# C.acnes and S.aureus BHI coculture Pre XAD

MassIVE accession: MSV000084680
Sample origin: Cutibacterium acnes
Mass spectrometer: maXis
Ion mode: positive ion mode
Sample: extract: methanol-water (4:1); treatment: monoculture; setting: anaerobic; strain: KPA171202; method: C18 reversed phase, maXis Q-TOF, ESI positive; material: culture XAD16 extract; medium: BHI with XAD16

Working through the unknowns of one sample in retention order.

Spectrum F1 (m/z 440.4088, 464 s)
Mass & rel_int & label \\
102.093 & 137 &  \\
283.263 & 664 & C18H35O2+ \\
284.268 & 131 &  \\
300.292 & 128 &  \\
340.320 & 999 & C21H42NO2+ \\
341.323 & 146 &  \\
438.194 & 103 &  \\
440.411 & 372 & precursor \\
Which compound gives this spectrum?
Ion C27H54NO3+, likely [M+H]+ of C27H53NO3; structure open. Likely class: Fatty Acyls. This scan alone may not settle the call.
Chance of each structure for C27H53NO3 [M+H]+: CCCCCCCCCCCCCCCC(=O)OCCN1C(C)(C)CC(O)CC1(C)C (in silico), p=0.19; other, p=0.81

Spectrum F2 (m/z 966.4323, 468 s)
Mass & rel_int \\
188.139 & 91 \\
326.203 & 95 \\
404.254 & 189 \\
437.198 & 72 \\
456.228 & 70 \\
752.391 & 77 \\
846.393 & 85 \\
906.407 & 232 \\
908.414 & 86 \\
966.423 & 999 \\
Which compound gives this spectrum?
Precursor loses C2H4O2 to 906.407.

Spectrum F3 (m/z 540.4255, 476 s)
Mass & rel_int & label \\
102.092 & 74 & C5H12NO+ \\
123.118 & 150 &  \\
283.263 & 376 & C18H35O2+ \\
284.267 & 92 &  \\
340.320 & 999 & C21H42NO2+ \\
341.323 & 258 &  \\
366.333 & 56 &  \\
540.424 & 109 & precursor \\
Identity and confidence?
Ion C31H58NO6+, likely [M+H]+ of C31H57NO6; structure open. Likely class: Fatty Acyls.
Chance of each structure for C31H57NO6 [M+H]+: CCCCCCCCCCCCCCCC(=O)OCCN1C(C)(C)CC(OC(=O)CCC(=O)O)CC1(C)C (in silico), p=0.23; other, p=0.77

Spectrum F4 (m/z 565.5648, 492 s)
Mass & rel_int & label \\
176.130 & 102 &  \\
281.300 & 172 &  \\
282.278 & 999 & C18H36NO+ \\
283.283 & 257 &  \\
299.308 & 218 &  \\
309.327 & 180 & C20H41N2+ \\
310.311 & 862 & C20H40NO+ \\
311.321 & 186 &  \\
327.342 & 112 &  \\
565.566 & 80 & precursor \\
Which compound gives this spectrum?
Ion formula probably C36H73N2O2+. This spectrum alone may not be enough to confirm it.
Chance of each structure for C36H72N2O2 [M+H]+: N-[2-(hexadecanoylamino)ethyl]octadecanamide, CCCCCCCCCCCCCCCCCC(=O)NCCNC(=O)CCCCCCCCCCCCCCC, p=0.10; CCCCCCCCCCCCCCCC(=O)NCCN(CC)C(=O)CCCCCCCCCCCCCCC (in silico), p=0.04; other, p=0.86

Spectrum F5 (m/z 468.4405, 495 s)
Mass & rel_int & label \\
102.091 & 133 & C5H12NO+ \\
311.294 & 733 & C20H39O2+ \\
312.297 & 125 &  \\
328.318 & 135 &  \\
329.320 & 41 &  \\
368.351 & 999 & C23H46NO2+ \\
369.353 & 262 &  \\
468.441 & 315 & precursor \\
Identity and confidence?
Tentatively CCCCCCCCCCCCCCCCCC(=O)OCCN1C(C)(C)CC(O)CC1(C)C or a related isomer (C29H57NO3, [M+H]+). Likely class: Fatty Acyls.
Chance of each structure for C29H57NO3 [M+H]+: CCCCCCCCCCCCCCCCCC(=O)OCCN1C(C)(C)CC(O)CC1(C)C, p=0.63; other, p=0.37

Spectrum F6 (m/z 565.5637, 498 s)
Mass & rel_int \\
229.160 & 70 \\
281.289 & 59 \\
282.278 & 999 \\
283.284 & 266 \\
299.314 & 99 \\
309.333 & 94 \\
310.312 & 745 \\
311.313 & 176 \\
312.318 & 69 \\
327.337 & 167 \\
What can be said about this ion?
The ion is C36H73N2O2+. This scan alone may not settle the call.

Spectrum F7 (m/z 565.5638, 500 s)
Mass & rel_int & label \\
251.100 & 63 &  \\
281.295 & 163 & C18H37N2+ \\
282.279 & 999 & C18H36NO+ \\
283.283 & 207 &  \\
299.309 & 168 &  \\
300.302 & 59 &  \\
309.325 & 128 & C20H41N2+ \\
310.310 & 551 & C20H40NO+ \\
311.315 & 228 &  \\
327.339 & 58 &  \\
Identity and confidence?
[M+H]+ of C36H72N2O2; probably N-[2-(hexadecanoylamino)ethyl]octadecanamide, CCCCCCCCCCCCCCCCCC(=O)NCCNC(=O)CCCCCCCCCCCCCCC or a near isomer.
Chance of each structure for C36H72N2O2 [M+H]+: N-[2-(hexadecanoylamino)ethyl]octadecanamide, CCCCCCCCCCCCCCCCCC(=O)NCCNC(=O)CCCCCCCCCCCCCCC, p=0.71; other, p=0.29

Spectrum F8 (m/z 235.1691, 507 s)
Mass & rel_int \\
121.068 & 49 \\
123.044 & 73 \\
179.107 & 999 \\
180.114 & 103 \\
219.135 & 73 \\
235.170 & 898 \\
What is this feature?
Candidate ion formulas, none certain: C15H23O2+ (70% of fragment height). Under C15H23O2+: fragment formulas: 179.107 C11H15O2+, 123.044 C7H7O2+. Precursor loses C4H8 to 179.107.

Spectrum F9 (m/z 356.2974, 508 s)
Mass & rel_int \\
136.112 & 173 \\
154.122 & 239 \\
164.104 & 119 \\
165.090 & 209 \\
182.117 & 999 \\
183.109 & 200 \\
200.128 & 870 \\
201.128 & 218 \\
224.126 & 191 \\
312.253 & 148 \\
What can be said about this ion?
Low-mass fragments fit 136.112 C9H14N+.

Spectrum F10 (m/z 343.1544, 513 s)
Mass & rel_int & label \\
105.034 & 999 & C7H5O+ \\
106.037 & 147 &  \\
163.075 & 750 & C10H11O2+ \\
181.080 & 69 &  \\
199.088 & 76 &  \\
227.082 & 55 &  \\
What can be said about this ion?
Tentatively Di(propylene glycol) dibenzoate, CC(COCC(C)OC(=O)c1ccccc1)OC(=O)c1ccccc1 (C20H22O5, [M+H]+). Likely class: Benzene and substituted derivatives.
Chance of each structure for C20H22O5 [M+H]+: Di(propylene glycol) dibenzoate, CC(COCC(C)OC(=O)c1ccccc1)OC(=O)c1ccccc1, p=0.51; 2-(2-benzoyloxypropoxy)propyl benzoate, CC(COC(=O)c1ccccc1)OCC(C)OC(=O)c1ccccc1, p=0.11; 3-(3-benzoyloxypropoxy)propyl benzoate, O=C(OCCCOCCCOC(=O)c1ccccc1)c1ccccc1, p=0.07; 2-(1-benzoyloxypropan-2-yloxy)propyl benzoate, CC(COC(=O)c1ccccc1)OC(C)COC(=O)c1ccccc1, p=0.06; other, p=0.25

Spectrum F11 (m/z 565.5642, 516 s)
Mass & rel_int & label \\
281.293 & 146 &  \\
282.280 & 719 & C18H36NO+ \\
283.282 & 198 &  \\
299.305 & 155 & C18H39N2O+ \\
309.328 & 158 &  \\
310.311 & 999 & C20H40NO+ \\
311.318 & 150 &  \\
312.318 & 49 &  \\
327.342 & 103 &  \\
328.340 & 100 &  \\
Best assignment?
Tentatively N-[2-(hexadecanoylamino)ethyl]octadecanamide, CCCCCCCCCCCCCCCCCC(=O)NCCNC(=O)CCCCCCCCCCCCCCC or a related isomer (C36H72N2O2, [M+H]+). This scan alone may not settle the call.
Chance of each structure for C36H72N2O2 [M+H]+: N-[2-(hexadecanoylamino)ethyl]octadecanamide, CCCCCCCCCCCCCCCCCC(=O)NCCNC(=O)CCCCCCCCCCCCCCC, p=0.67; other, p=0.33

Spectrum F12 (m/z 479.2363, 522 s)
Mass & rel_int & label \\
123.116 & 214 & C9H15+ \\
141.017 & 417 &  \\
263.126 & 999 & C13H20NaO4+ \\
264.130 & 123 &  \\
265.105 & 95 & C12H18NaO5+ \\
310.125 & 588 & C13H21NNaO6+ \\
385.236 & 338 &  \\
386.240 & 120 &  \\
432.237 & 174 &  \\
479.236 & 95 & precursor \\
What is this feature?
Ion C22H36N2NaO8+, likely [M+Na]+ of C22H36N2O8; structure open.

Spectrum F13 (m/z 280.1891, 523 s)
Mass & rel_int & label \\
121.041 & 74 &  \\
149.023 & 999 & C8H5O3+ \\
150.026 & 98 &  \\
165.089 & 100 &  \\
167.034 & 67 &  \\
195.090 & 89 &  \\
224.128 & 477 & C12H18NO3+ (loss of C4H8) \\
225.129 & 159 &  \\
251.077 & 104 &  \\
280.189 & 348 & precursor \\
Identity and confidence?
Ion C16H26NO3+, likely [M+H]+ of C16H25NO3; structure open. This scan alone may not settle the call.

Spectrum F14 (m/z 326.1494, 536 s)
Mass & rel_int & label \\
112.078 & 62 &  \\
136.086 & 53 & C7H10N3+ \\
167.062 & 216 &  \\
185.070 & 999 & C11H9N2O+ \\
186.076 & 51 &  \\
196.058 & 65 &  \\
213.067 & 242 &  \\
214.064 & 183 &  \\
224.083 & 68 &  \\
280.144 & 278 & C17H18N3O+ (loss of CH2O2) \\
Annotation?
Ion C18H20N3O3+, likely [M+H]+ of C18H19N3O3; structure open. This scan alone may not settle the call.
Chance of each structure for C18H19N3O3 [M+H]+: CCC(C)C(NC(=O)c1cc2c(cn1)[nH]c1ccccc12)C(=O)O, p=0.10; CCC(C)C(NC(=O)c1nccc2c1[nH]c1ccccc12)C(=O)O (in silico), p=0.09; CC(C)CC(NC(=O)c1cc2c(cn1)[nH]c1ccccc12)C(=O)O, p=0.04; other, p=0.77

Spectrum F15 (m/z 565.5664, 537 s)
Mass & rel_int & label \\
281.294 & 204 & C18H37N2+ \\
282.278 & 945 & C18H36NO+ \\
283.283 & 172 &  \\
299.305 & 127 & C18H39N2O+ \\
309.326 & 157 & C20H41N2+ \\
310.310 & 999 & C20H40NO+ \\
311.312 & 189 &  \\
327.336 & 145 & C20H43N2O+ \\
What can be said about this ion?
[M+H]+ of C36H72N2O2; probably N-[2-(hexadecanoylamino)ethyl]octadecanamide, CCCCCCCCCCCCCCCCCC(=O)NCCNC(=O)CCCCCCCCCCCCCCC or a near isomer. Likely class: Fatty Acyls.
Chance of each structure for C36H72N2O2 [M+H]+: N-[2-(hexadecanoylamino)ethyl]octadecanamide, CCCCCCCCCCCCCCCCCC(=O)NCCNC(=O)CCCCCCCCCCCCCCC, p=0.73; other, p=0.27

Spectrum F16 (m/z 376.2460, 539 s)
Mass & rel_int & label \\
113.107 & 76 &  \\
136.109 & 62 & C7H15NNa+ \\
137.133 & 70 &  \\
141.057 & 59 & C10H7N+• \\
204.102 & 85 & C12H14NO2+ \\
264.120 & 247 & C12H19NNaO4+ \\
265.123 & 135 &  \\
316.225 & 106 &  \\
374.200 & 69 &  \\
376.246 & 999 & precursor \\
Which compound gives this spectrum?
Ion formula probably C20H35NNaO4+. This scan alone may not settle the call.

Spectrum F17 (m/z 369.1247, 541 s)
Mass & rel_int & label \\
165.070 & 270 & C13H9+ \\
166.078 & 562 & C13H10+• \\
179.084 & 83 & C14H11+ \\
181.102 & 130 &  \\
199.113 & 72 &  \\
243.056 & 142 &  \\
256.125 & 110 & C20H16+• \\
261.068 & 421 & C14H14O3P+ \\
279.077 & 203 & C14H16O4P+ (loss of C7H6) \\
369.125 & 999 & precursor \\
What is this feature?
Ion C21H22O4P+, likely [M+H]+ of C21H21O4P; structure open. Likely class: Organic phosphoric acids and derivatives.
Chance of each structure for C21H21O4P [M+H]+: Tri-o-tolyl phosphate, Cc1ccccc1OP(=O)(Oc1ccccc1C)Oc1ccccc1C, p=0.21; Tris(4-methylphenyl) phosphate, Cc1ccc(OP(=O)(Oc2ccc(C)cc2)Oc2ccc(C)cc2)cc1, p=0.15; Tri-m-Tolyl Phosphate, Cc1cccc(OP(=O)(Oc2cccc(C)c2)Oc2cccc(C)c2)c1, p=0.11; Cc1ccc(OP(=O)(Oc2cccc(C)c2)Oc2cccc(C)c2)cc1, p=0.03; other, p=0.50

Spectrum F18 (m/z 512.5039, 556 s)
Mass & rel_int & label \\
117.093 & 74 &  \\
228.234 & 87 &  \\
256.263 & 999 & C16H34NO+ \\
257.266 & 197 &  \\
274.276 & 77 &  \\
283.263 & 930 & C18H35O2+ \\
284.265 & 137 &  \\
389.257 & 74 &  \\
447.295 & 86 &  \\
512.506 & 324 & precursor \\
Best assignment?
The ion is C32H66NO3+. This scan alone may not settle the call.
Chance of each structure for C32H65NO3 [M+H]+: 2-[dodecyl(2-hydroxyethyl)amino]ethyl hexadecanoate, CCCCCCCCCCCCCCCC(=O)OCCN(CCO)CCCCCCCCCCCC, p=0.10; other, p=0.90

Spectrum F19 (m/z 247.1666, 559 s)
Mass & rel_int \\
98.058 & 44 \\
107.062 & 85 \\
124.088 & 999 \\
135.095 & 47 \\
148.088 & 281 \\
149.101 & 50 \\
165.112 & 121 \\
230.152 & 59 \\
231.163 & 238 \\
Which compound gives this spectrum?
Ion formula probably C12H19N6+. This scan alone may not settle the call.

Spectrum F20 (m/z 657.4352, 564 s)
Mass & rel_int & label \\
149.061 & 117 &  \\
163.113 & 195 &  \\
267.123 & 999 & C14H19O5+ \\
268.126 & 149 &  \\
323.185 & 931 & C18H27O5+ \\
324.186 & 131 &  \\
415.175 & 198 & C23H27O7+ \\
433.182 & 117 &  \\
471.240 & 158 &  \\
527.299 & 151 & C31H43O7+ \\
Which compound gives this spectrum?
Tentatively CC(C)(C)c1cc(CCC(=O)OCC(CO)(CO)COC(=O)CCc2cc(C(C)(C)C)c(O)c(C(C)(C)C)c2)cc(C(C)(C)C)c1O (C39H60O8, [M+H]+). Likely class: Benzene and substituted derivatives.
Chance of each structure for C39H60O8 [M+H]+: CC(C)(C)c1cc(CCC(=O)OCC(CO)(CO)COC(=O)CCc2cc(C(C)(C)C)c(O)c(C(C)(C)C)c2)cc(C(C)(C)C)c1O, p=0.64; CC(C)(C)c1cc(CCC(=O)OCC(C)(COC(=O)CCc2cc(C(C)(C)C)c(O)c(C(C)(C)C)c2)C(O)O)cc(C(C)(C)C)c1O, p=0.07; other, p=0.29

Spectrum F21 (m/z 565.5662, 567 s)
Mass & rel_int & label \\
281.295 & 156 & C18H37N2+ \\
282.279 & 999 & C18H36NO+ \\
283.282 & 194 &  \\
299.305 & 139 & C18H39N2O+ \\
300.311 & 48 &  \\
309.326 & 119 & C20H41N2+ \\
310.310 & 821 & C20H40NO+ \\
311.315 & 182 &  \\
327.335 & 160 & C20H43N2O+ \\
Best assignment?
[M+H]+ of C36H72N2O2; probably N-[2-(hexadecanoylamino)ethyl]octadecanamide, CCCCCCCCCCCCCCCCCC(=O)NCCNC(=O)CCCCCCCCCCCCCCC or a near isomer. Likely class: Fatty Acyls.
Chance of each structure for C36H72N2O2 [M+H]+: N-[2-(hexadecanoylamino)ethyl]octadecanamide, CCCCCCCCCCCCCCCCCC(=O)NCCNC(=O)CCCCCCCCCCCCCCC, p=0.73; other, p=0.27

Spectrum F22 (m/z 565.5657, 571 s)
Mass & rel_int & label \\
281.296 & 162 &  \\
282.279 & 999 & C18H36NO+ \\
283.281 & 211 &  \\
299.304 & 153 & C18H39N2O+ \\
309.326 & 189 & C20H41N2+ \\
310.311 & 904 & C20H40NO+ \\
311.315 & 240 &  \\
327.338 & 138 & C20H43N2O+ \\
328.342 & 52 &  \\
What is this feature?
[M+H]+ of C36H72N2O2; probably N-[2-(hexadecanoylamino)ethyl]octadecanamide, CCCCCCCCCCCCCCCCCC(=O)NCCNC(=O)CCCCCCCCCCCCCCC or a near isomer. Likely class: Fatty Acyls.
Chance of each structure for C36H72N2O2 [M+H]+: N-[2-(hexadecanoylamino)ethyl]octadecanamide, CCCCCCCCCCCCCCCCCC(=O)NCCNC(=O)CCCCCCCCCCCCCCC, p=0.73; other, p=0.27

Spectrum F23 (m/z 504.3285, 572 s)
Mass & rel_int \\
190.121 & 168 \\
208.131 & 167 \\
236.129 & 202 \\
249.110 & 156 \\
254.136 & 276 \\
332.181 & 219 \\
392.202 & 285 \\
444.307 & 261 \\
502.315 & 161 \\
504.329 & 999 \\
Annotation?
Precursor loses C2H4O2 to 444.307.

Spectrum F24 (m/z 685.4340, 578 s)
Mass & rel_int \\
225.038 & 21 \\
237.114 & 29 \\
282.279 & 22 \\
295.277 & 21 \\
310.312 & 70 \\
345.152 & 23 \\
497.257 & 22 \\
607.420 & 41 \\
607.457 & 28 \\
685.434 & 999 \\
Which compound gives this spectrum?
The ion is C42H63NaO4P+. This ion alone may not settle the call.

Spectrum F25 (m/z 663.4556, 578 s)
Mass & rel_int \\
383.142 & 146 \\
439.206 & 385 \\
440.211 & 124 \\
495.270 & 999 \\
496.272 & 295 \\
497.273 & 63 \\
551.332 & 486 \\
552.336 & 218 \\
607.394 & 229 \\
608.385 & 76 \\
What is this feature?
Candidate ion formulas, none certain: C49H59O+ (63% of fragment height); C33H69NaO9P+ (66% of fragment height). Precursor loses C4H8 to 607.394.

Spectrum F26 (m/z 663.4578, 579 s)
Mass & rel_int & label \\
383.135 & 70 &  \\
439.201 & 412 & C26H32O4P+ \\
440.207 & 120 &  \\
495.267 & 999 & C30H40O4P+ \\
496.269 & 304 &  \\
497.284 & 52 &  \\
551.330 & 398 & C34H48O4P+ \\
552.333 & 142 &  \\
607.393 & 196 & C38H56O4P+ (loss of C4H8) \\
663.450 & 131 & precursor \\
Annotation?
Likely Tris(2,4-di-tert-butylphenyl)phosphate, CC(C)(C)c1ccc(OP(=O)(Oc2ccc(C(C)(C)C)cc2C(C)(C)C)Oc2ccc(C(C)(C)C)cc2C(C)(C)C)c(C(C)(C)C)c1 (C42H63O4P, [M+H]+). Likely class: Organic phosphoric acids and derivatives.
Chance of each structure for C42H63O4P [M+H]+: Tris(2,4-di-tert-butylphenyl)phosphate, CC(C)(C)c1ccc(OP(=O)(Oc2ccc(C(C)(C)C)cc2C(C)(C)C)Oc2ccc(C(C)(C)C)cc2C(C)(C)C)c(C(C)(C)C)c1, p=0.83; other, p=0.17

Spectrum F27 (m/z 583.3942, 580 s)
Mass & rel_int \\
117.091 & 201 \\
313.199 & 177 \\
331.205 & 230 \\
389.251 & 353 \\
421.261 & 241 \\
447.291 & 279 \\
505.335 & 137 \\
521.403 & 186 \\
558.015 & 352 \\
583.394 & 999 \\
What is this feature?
Low-mass fragments fit 117.091 C6H13O2+.

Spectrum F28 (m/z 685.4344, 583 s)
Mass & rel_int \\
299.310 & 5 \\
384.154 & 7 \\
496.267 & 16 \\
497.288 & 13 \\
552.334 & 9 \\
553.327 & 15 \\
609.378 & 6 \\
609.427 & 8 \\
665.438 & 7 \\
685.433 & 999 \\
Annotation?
Ion formula probably C42H63NaO4P+. This ion alone may not settle the call.

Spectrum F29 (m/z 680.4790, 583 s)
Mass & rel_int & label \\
439.205 & 196 & C26H32O4P+ \\
495.267 & 999 & C30H40O4P+ \\
496.270 & 303 &  \\
551.329 & 988 & C34H48O4P+ \\
552.331 & 304 &  \\
553.334 & 98 &  \\
607.394 & 638 &  \\
608.397 & 228 &  \\
663.455 & 253 & C42H64O4P+ (loss of NH3) \\
664.458 & 145 & C42H65O4P+• \\
What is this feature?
Likely Tris(2,4-di-tert-butylphenyl)phosphate, CC(C)(C)c1ccc(OP(=O)(Oc2ccc(C(C)(C)C)cc2C(C)(C)C)Oc2ccc(C(C)(C)C)cc2C(C)(C)C)c(C(C)(C)C)c1 (C42H63O4P, [M+NH4]+). Likely class: Organic phosphoric acids and derivatives.
Chance of each structure for C42H63O4P [M+NH4]+: Tris(2,4-di-tert-butylphenyl)phosphate, CC(C)(C)c1ccc(OP(=O)(Oc2ccc(C(C)(C)C)cc2C(C)(C)C)Oc2ccc(C(C)(C)C)cc2C(C)(C)C)c(C(C)(C)C)c1, p=0.80; other, p=0.20

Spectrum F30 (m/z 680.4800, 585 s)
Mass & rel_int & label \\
439.202 & 205 & C26H32O4P+ \\
440.210 & 68 &  \\
495.266 & 999 & C30H40O4P+ \\
496.270 & 313 &  \\
551.329 & 867 & C34H48O4P+ \\
552.332 & 262 &  \\
607.393 & 635 & C38H56O4P+ (loss of C4H11N) \\
608.392 & 220 &  \\
663.453 & 239 & C42H64O4P+ (loss of NH3) \\
664.457 & 127 & C42H65O4P+• \\
Identity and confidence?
Likely Tris(2,4-di-tert-butylphenyl)phosphate, CC(C)(C)c1ccc(OP(=O)(Oc2ccc(C(C)(C)C)cc2C(C)(C)C)Oc2ccc(C(C)(C)C)cc2C(C)(C)C)c(C(C)(C)C)c1 (C42H63O4P, [M+NH4]+). Likely class: Organic phosphoric acids and derivatives.
Chance of each structure for C42H63O4P [M+NH4]+: Tris(2,4-di-tert-butylphenyl)phosphate, CC(C)(C)c1ccc(OP(=O)(Oc2ccc(C(C)(C)C)cc2C(C)(C)C)Oc2ccc(C(C)(C)C)cc2C(C)(C)C)c(C(C)(C)C)c1, p=0.80; other, p=0.20
